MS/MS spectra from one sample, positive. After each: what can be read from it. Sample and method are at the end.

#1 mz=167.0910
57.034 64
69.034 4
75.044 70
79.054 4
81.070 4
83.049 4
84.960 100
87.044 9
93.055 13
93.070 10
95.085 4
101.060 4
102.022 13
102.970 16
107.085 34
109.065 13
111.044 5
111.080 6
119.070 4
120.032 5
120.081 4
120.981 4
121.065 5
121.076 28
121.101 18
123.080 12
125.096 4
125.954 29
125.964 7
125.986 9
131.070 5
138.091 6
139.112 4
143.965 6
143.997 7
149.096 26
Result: Main product ions: 93.055 C3H9O3+, 75.044 C3H7O2+, 57.034 C3H5O+. Ion C6H15O5+, likely [M+H]+ of C6H14O5; structure open. Much of the strong signal is not assigned to this ion. tR 168 s.

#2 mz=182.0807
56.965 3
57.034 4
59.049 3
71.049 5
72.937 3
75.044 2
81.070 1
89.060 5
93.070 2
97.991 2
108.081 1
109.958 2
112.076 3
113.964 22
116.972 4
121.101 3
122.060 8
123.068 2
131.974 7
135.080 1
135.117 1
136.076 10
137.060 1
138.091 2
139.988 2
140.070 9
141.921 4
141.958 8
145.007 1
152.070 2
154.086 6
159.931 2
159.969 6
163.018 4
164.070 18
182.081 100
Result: Neutral losses: H2O to 164.070, C2H2O to 140.070, CH2O2 to 136.076, C2H4O2 to 122.060. Fragments: 164.070 C9H10NO2+, 140.070 C7H10NO2+, 136.076 C8H10NO+, 122.060 C7H8NO+. Tentative composition C9H12NO3+. (p = 0.89). tR 168 s.

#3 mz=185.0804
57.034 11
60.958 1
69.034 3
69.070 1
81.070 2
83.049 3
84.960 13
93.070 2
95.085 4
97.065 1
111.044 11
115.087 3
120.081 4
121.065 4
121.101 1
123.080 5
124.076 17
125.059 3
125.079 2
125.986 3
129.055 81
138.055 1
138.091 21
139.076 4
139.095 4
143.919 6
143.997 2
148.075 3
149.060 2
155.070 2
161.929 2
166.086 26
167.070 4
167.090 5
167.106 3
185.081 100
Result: Assigned ions: 129.055 C6H9O3+, 111.044 C6H7O2+, 57.034 C3H5O+. Ion C9H13O4+, likely [M+H]+ of C9H12O4; structure open. (p = 0.76). tR 169 s.
Possible structures for C9H12O4 [M+H]+ (probability): (2,5-dimethyl-4-oxofuran-3-yl) propanoate, CCC(=O)OC1=C(C)OC(C)C1=O, p=35%; Annularin H, CCC(=O)CC1OC(=O)C=C1OC, p=3%; none of these, p=62%

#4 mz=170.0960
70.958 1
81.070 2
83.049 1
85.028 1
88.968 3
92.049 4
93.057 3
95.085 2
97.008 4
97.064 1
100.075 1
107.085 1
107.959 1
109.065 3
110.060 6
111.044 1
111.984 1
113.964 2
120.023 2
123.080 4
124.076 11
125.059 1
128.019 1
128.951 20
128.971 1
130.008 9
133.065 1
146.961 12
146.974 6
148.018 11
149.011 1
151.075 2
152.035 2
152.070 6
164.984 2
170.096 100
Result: Neutral losses: C6H6 to 92.049. Peaks explained: 92.049 C6H6N+, 81.070 C6H9+. Tentative composition C12H12N+. tR 169 s.

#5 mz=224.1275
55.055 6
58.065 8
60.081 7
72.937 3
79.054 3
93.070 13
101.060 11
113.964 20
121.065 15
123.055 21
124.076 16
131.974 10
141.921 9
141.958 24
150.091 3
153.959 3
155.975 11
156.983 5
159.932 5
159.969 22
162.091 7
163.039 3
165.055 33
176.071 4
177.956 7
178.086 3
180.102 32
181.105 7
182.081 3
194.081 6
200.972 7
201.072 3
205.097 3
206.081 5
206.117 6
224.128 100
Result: Neutral losses: H2O to 206.117, C3H9N to 165.055. Fragment formulas: 180.102 C10H14NO2+, 165.055 C9H9O3+, 124.076 C7H10NO+, 121.065 C8H9O+, 101.060 C5H9O2+, 93.070 C7H9+. Tentative composition C12H18NO3+. (p = 0.64). tR 170 s.

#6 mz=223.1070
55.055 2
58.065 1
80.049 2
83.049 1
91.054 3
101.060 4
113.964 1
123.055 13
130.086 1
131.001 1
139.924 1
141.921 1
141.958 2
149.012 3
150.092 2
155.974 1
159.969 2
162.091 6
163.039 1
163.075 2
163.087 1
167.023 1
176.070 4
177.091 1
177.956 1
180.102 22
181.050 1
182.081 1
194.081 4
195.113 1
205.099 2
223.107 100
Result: Neutral losses: HNCO to 180.102. Peaks explained: 180.102 C10H14NO2+, 123.055 C6H7N2O+. [M]+ of C11H15N2O3, probably 5-(3-carbamoylpyridin-1-ium-1-yl)pentanoic acid, NC(=O)c1ccc[n+](CCCCC(=O)O)c1. (p = 0.72). tR 170 s.
Possible structures for C11H15N2O3 [M]+ (probability): 5-(3-carbamoylpyridin-1-ium-1-yl)pentanoic acid, NC(=O)c1ccc[n+](CCCCC(=O)O)c1, p=72%; none of these, p=28%

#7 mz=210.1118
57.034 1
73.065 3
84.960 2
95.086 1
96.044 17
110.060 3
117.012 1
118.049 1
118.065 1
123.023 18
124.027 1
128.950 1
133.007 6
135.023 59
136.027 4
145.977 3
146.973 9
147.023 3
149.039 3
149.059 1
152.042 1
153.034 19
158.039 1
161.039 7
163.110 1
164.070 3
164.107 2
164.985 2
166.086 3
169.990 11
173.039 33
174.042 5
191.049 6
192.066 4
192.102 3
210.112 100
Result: Tentative composition C11H16NO3+. This spectrum alone may not be enough to confirm it. tR 171 s.

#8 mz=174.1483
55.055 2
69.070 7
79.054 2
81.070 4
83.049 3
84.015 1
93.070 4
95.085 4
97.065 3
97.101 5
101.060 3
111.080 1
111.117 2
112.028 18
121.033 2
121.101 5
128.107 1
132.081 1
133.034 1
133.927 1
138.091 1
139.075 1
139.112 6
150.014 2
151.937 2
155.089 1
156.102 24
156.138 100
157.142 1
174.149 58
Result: Neutral losses: H2O to 156.138. Assigned ions: 156.138 C9H18NO+, 139.112 C9H15O+, 121.101 C9H13+, 97.101 C7H13+, 69.070 C5H9+. [M+H]+ of C9H19NO2; best candidate, uncertain: 9-aminononanoic acid, NCCCCCCCCC(=O)O. (p = 0.66). tR 172 s.
Possible structures for C9H19NO2 [M+H]+ (probability): 9-aminononanoic acid, NCCCCCCCCC(=O)O, p=66%; none of these, p=34%

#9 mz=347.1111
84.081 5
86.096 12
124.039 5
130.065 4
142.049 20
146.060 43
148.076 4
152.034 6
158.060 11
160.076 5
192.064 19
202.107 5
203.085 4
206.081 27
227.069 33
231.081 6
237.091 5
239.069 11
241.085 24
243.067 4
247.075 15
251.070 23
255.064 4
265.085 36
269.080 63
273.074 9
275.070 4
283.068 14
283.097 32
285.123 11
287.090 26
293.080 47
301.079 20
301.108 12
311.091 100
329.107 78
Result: Neutral losses: 2 H2O to 311.091, 3 H2O to 293.080, CH2O2 + H2O to 283.097. Low-mass fragments fit 142.049 C6H8NO3+, 86.096 C5H12N+. No formula scored well. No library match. tR 172 s.

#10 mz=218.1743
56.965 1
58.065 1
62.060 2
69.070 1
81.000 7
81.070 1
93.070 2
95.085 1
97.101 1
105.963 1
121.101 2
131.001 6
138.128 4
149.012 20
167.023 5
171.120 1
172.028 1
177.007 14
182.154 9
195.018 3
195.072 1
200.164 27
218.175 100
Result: Neutral losses: H2O to 200.164, 2 H2O to 182.154. Assigned ions: 200.164 C11H22NO2+, 182.154 C11H20NO+, 138.128 C9H16N+. [M+H]+ of C11H23NO3; best candidate, uncertain: 9-(2-hydroxyethylamino)nonanoic acid, O=C(O)CCCCCCCCNCCO. tR 174 s.

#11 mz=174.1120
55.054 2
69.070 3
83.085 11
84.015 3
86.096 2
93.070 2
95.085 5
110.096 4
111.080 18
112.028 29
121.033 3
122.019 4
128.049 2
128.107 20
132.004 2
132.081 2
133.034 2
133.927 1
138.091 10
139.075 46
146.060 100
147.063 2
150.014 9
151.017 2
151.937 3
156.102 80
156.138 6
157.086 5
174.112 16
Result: Neutral losses: H2O to 156.102, H2O + NH3 to 139.075, CH2O2 to 128.107. Ion C8H16NO3+, likely [M+H]+ of C8H15NO3; structure open. (p = 0.72). tR 174 s.

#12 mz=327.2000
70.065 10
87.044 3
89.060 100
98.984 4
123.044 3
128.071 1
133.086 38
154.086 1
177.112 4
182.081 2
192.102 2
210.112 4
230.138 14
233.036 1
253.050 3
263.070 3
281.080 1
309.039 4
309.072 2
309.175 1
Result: Low-mass fragments fit 133.086 C6H13O3+, 89.060 C4H9O2+, 70.065 C4H8N+. Often a marker: 133.086 (polyethylene glycol unit), 89.060 (polyethylene glycol unit); isomers are possible. No formula scored well. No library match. tR 174 s.

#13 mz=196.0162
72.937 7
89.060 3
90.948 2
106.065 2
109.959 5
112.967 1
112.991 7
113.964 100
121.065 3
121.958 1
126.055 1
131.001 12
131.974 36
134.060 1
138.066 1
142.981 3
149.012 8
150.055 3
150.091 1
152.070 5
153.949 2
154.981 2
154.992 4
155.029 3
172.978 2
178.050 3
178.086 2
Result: Likely iron adduct ion: FeC6H10N3O+. (p = 0.86). tR 176 s.

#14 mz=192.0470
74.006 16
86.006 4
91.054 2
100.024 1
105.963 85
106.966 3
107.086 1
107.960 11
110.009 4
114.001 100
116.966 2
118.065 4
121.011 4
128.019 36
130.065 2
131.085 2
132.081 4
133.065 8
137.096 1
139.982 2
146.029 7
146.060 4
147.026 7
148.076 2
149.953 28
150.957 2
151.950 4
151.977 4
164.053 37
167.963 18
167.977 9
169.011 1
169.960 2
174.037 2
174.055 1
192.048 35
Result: Neutral losses: CO to 164.053, C6H6 to 114.001. Tentative composition C10H10NOS+. This spectrum alone may not be enough to confirm it. tR 177 s.

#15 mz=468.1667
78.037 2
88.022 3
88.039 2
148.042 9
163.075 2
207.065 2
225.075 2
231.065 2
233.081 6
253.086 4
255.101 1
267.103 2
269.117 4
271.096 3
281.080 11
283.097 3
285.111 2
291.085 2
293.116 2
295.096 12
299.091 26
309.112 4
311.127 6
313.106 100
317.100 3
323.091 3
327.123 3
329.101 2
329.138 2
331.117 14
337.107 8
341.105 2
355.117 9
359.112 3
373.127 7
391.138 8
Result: Tentative formulas, best first: C22H30NO8S+, score 0.35. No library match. tR 177 s.

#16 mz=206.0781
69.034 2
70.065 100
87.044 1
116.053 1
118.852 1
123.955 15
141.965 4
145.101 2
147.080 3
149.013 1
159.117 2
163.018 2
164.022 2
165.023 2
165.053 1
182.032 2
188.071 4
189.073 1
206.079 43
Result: Ion C9H13NNaO3+, likely [M+Na]+ of C9H13NO3; structure open. Another ion of the same compound would help confirm this. (p = 0.79). tR 178 s.

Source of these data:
Species: Ovis aries
MS platform: Q Exactive
Method: LC-MS/MS, Q Exactive, DDA
Material: feces
Extract: 50% methanol
Data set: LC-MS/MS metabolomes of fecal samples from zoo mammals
